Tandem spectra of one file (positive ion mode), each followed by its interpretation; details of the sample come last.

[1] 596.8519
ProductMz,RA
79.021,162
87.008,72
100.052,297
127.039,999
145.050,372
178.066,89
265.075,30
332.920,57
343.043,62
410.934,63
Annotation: By mass alone: 145.050 C6H9O4+, 127.039 C6H7O3+, 87.008 C3H3O3+. tR 6.1 min.

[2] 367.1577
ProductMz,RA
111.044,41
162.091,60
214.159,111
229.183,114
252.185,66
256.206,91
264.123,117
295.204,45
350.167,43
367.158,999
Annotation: By mass alone: 111.044 C6H7O2+. tR 6.3 min.

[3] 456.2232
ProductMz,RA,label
343.154,360,C20H23O5+
357.170,487,C21H25O5+
361.165,385,C20H25O6+
375.180,691,C21H27O6+
385.161,402,
393.196,411,
403.173,999,
421.146,350,
421.189,998,
439.203,435,
Annotation: Ion C22H34NO9+, likely [M+NH4]+ of C22H30O9; structure open. This scan alone may not settle the call. Confidence 0.90. tR 6.3 min.

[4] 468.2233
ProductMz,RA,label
107.086,250,C8H11+
109.065,251,C7H9O+
369.168,355,
373.165,266,C21H25O6+
387.181,660,C22H27O6+
397.159,262,
405.196,323,
415.172,649,
433.186,999,C23H29O8+
451.202,370,
Annotation: Ion C23H34NO9+, likely [M+NH4]+ of C23H30O9; structure open. Confidence 0.90. tR 6.2 min.

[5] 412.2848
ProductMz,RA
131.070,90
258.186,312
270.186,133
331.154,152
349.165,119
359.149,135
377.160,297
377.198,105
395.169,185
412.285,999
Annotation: Best ion formula, uncertain: C26H38NO3+. tR 6.3 min.

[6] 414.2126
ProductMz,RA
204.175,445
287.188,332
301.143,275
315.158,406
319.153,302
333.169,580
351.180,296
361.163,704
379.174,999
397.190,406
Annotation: The ion is C20H32NO8+. This scan alone may not settle the call. tR 6.3 min.

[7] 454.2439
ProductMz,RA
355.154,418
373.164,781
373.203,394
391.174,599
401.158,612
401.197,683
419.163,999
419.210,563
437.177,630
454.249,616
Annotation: No confident match or formula. tR 6.2 min.

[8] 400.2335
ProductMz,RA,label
125.060,117,C7H9O2+
157.101,81,C12H13+
163.112,221,C11H15O+
173.133,74,C13H17+
181.123,999,C11H17O2+
283.170,140,C19H23O2+
301.180,76,C19H25O3+
311.165,97,C20H23O3+
329.175,140,C20H25O4+
347.186,116,C20H27O5+
Annotation: Ion C20H34NO7+, likely [M+NH4]+ of C20H30O7; structure open. This scan alone may not settle the call. Confidence 0.88. tR 6.4 min.

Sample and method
Source given for the study: Ocean Environmental Samples
Instrument: Q Exactive
Sample metadata: method: Q Exactive LC-MS
Dataset: 220420 PlumesBlooms EnvMetabOrbi
